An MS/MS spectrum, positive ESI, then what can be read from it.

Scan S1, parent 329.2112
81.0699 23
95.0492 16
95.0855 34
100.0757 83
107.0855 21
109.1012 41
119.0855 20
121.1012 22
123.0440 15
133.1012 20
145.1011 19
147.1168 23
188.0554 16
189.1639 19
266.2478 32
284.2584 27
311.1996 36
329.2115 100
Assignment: Composition C21H29O3+; not identified further. Confidence 1.00. RT = 4.9 min.
Peak assignments: 81.0699: C6H9+ | 95.0492: C6H7O+ | 95.0855: C7H11+ | 107.0855: C8H11+ | 109.1012: C8H13+ | 119.0855: C9H11+ | 121.1012: C9H13+ | 123.0440: C7H7O2+ | 133.1012: C10H13+ | 145.1011: C11H13+ | 147.1168: C11H15+ | 189.1639: C14H21+ | 311.1996: C21H27O2+ | 329.2115: precursor

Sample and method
Instrument: Q Exactive
Study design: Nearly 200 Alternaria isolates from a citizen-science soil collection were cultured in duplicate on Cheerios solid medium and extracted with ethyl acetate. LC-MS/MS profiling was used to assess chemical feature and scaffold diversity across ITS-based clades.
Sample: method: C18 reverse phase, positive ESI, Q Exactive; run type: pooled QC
Study: Chemical and Genetic Fungal Diversity
Accession: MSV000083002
